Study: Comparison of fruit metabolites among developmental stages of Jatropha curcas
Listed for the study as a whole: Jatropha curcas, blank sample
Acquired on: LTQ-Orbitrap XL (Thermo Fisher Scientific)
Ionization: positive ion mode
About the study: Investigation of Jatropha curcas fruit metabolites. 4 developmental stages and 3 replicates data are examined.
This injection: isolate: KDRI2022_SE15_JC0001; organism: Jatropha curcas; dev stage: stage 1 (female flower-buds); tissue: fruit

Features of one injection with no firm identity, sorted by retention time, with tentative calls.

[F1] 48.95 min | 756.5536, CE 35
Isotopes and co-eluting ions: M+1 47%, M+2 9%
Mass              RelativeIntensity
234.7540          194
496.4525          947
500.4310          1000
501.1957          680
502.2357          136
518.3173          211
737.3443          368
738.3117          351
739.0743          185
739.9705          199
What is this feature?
Best ion formula, uncertain: C42H79NO8P+. Some main peaks are unassigned, so the spectrum may be mixed.

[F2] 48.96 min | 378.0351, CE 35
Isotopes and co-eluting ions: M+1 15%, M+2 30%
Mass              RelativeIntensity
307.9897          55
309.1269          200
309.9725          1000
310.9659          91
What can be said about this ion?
Likely inorganic or metal-containing ion.

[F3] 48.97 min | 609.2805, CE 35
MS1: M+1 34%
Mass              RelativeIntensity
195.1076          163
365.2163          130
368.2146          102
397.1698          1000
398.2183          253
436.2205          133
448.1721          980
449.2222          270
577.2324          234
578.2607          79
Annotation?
Tentatively Reserpine, COC(=O)C1C2CC3c4[nH]c5cc(OC)ccc5c4CCN3CC2CC(OC(=O)c2cc(OC)c(OC)c(OC)c2)C1OC (C33H40N2O9, [M+H]+). A better scan would help confirm this.
Ranked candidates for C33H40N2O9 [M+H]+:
- 0.53 Reserpine, COC(=O)C1C2CC3c4[nH]c5cc(OC)ccc5c4CCN3CC2CC(OC(=O)c2cc(OC)c(OC)c(OC)c2)C1OC
- 0.04 Methoserpidine, COC(=O)C1C2CC3c4[nH]c5ccc(OC)cc5c4CCN3CC2CC(OC(=O)c2cc(OC)c(OC)c(OC)c2)C1OC
- 0.43 not listed

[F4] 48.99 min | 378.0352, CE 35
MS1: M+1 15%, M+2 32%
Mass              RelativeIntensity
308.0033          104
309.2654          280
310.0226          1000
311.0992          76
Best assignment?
Likely inorganic or metal-containing ion. A better scan would help confirm this.

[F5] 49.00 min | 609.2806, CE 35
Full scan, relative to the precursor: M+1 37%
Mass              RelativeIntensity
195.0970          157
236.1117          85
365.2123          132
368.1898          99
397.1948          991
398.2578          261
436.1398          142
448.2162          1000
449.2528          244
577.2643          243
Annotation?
Tentatively Reserpine, COC(=O)C1C2CC3c4[nH]c5cc(OC)ccc5c4CCN3CC2CC(OC(=O)c2cc(OC)c(OC)c(OC)c2)C1OC (C33H40N2O9, [M+H]+). A better scan would help confirm this.
Ranked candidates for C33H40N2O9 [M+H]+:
- 0.52 Reserpine, COC(=O)C1C2CC3c4[nH]c5cc(OC)ccc5c4CCN3CC2CC(OC(=O)c2cc(OC)c(OC)c(OC)c2)C1OC
- 0.17 Methoserpidine, COC(=O)C1C2CC3c4[nH]c5ccc(OC)cc5c4CCN3CC2CC(OC(=O)c2cc(OC)c(OC)c(OC)c2)C1OC
- 0.31 not listed

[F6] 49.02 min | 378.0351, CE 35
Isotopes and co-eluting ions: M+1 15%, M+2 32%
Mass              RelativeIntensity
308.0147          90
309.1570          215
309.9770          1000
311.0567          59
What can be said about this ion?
Likely inorganic or metal-containing ion. A better scan would help confirm this.

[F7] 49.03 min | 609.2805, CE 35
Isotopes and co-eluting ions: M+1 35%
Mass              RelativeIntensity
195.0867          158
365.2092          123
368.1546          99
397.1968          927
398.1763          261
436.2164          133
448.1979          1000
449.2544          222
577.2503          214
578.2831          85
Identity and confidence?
Neutral losses: CH4O to 577.2503. Tentatively Reserpine, COC(=O)C1C2CC3c4[nH]c5cc(OC)ccc5c4CCN3CC2CC(OC(=O)c2cc(OC)c(OC)c(OC)c2)C1OC (C33H40N2O9, [M+H]+).
Ranked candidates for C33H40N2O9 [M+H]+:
- 0.57 Reserpine, COC(=O)C1C2CC3c4[nH]c5cc(OC)ccc5c4CCN3CC2CC(OC(=O)c2cc(OC)c(OC)c(OC)c2)C1OC
- 0.06 Methoserpidine, COC(=O)C1C2CC3c4[nH]c5ccc(OC)cc5c4CCN3CC2CC(OC(=O)c2cc(OC)c(OC)c(OC)c2)C1OC
- 0.37 not listed

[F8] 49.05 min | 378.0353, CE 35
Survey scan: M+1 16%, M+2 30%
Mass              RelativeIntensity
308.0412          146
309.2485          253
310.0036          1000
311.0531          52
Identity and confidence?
Likely inorganic or metal-containing ion. A better scan would help confirm this.

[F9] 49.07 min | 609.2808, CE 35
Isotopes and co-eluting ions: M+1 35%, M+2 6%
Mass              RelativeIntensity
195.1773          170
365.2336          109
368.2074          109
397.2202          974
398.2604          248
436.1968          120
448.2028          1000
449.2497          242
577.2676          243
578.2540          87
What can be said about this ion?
Tentatively Reserpine, COC(=O)C1C2CC3c4[nH]c5cc(OC)ccc5c4CCN3CC2CC(OC(=O)c2cc(OC)c(OC)c(OC)c2)C1OC (C33H40N2O9, [M+H]+). A better scan would help confirm this.
Ranked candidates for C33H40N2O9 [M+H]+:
- 0.58 Reserpine, COC(=O)C1C2CC3c4[nH]c5cc(OC)ccc5c4CCN3CC2CC(OC(=O)c2cc(OC)c(OC)c(OC)c2)C1OC
- 0.06 Methoserpidine, COC(=O)C1C2CC3c4[nH]c5ccc(OC)cc5c4CCN3CC2CC(OC(=O)c2cc(OC)c(OC)c(OC)c2)C1OC
- 0.36 not listed

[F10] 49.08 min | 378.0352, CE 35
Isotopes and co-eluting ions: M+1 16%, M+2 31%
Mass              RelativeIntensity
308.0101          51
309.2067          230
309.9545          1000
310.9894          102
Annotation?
Likely inorganic or metal-containing ion. A better scan would help confirm this.

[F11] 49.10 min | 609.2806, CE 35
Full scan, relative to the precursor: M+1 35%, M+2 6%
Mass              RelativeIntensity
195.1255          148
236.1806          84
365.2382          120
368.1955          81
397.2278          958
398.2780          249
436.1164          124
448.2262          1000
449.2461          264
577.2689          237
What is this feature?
Tentatively Reserpine, COC(=O)C1C2CC3c4[nH]c5cc(OC)ccc5c4CCN3CC2CC(OC(=O)c2cc(OC)c(OC)c(OC)c2)C1OC (C33H40N2O9, [M+H]+). A better scan would help confirm this.
Ranked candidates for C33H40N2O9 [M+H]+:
- 0.52 Reserpine, COC(=O)C1C2CC3c4[nH]c5cc(OC)ccc5c4CCN3CC2CC(OC(=O)c2cc(OC)c(OC)c(OC)c2)C1OC
- 0.12 Methoserpidine, COC(=O)C1C2CC3c4[nH]c5ccc(OC)cc5c4CCN3CC2CC(OC(=O)c2cc(OC)c(OC)c(OC)c2)C1OC
- 0.36 not listed

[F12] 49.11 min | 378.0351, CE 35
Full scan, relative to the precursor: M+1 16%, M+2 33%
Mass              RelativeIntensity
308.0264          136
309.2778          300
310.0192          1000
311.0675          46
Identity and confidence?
Likely inorganic or metal-containing ion. A better scan would help confirm this.

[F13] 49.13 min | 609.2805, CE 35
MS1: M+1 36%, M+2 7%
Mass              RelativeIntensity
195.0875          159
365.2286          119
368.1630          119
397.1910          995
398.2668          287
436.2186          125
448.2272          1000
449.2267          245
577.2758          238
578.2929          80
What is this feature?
Tentatively Reserpine, COC(=O)C1C2CC3c4[nH]c5cc(OC)ccc5c4CCN3CC2CC(OC(=O)c2cc(OC)c(OC)c(OC)c2)C1OC (C33H40N2O9, [M+H]+). A better scan would help confirm this.
Ranked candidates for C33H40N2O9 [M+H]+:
- 0.52 Reserpine, COC(=O)C1C2CC3c4[nH]c5cc(OC)ccc5c4CCN3CC2CC(OC(=O)c2cc(OC)c(OC)c(OC)c2)C1OC
- 0.09 Methoserpidine, COC(=O)C1C2CC3c4[nH]c5ccc(OC)cc5c4CCN3CC2CC(OC(=O)c2cc(OC)c(OC)c(OC)c2)C1OC
- 0.39 not listed

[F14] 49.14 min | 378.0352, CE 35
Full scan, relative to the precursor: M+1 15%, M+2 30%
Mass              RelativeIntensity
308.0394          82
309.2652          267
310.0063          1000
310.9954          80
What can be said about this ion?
Likely inorganic or metal-containing ion. A better scan would help confirm this.

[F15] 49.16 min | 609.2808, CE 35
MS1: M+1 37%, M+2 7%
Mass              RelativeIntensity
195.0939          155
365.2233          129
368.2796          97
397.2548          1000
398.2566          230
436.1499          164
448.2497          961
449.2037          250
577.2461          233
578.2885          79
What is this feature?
Best ion formula, uncertain: C33H41N2O9+. A better scan would help confirm this.
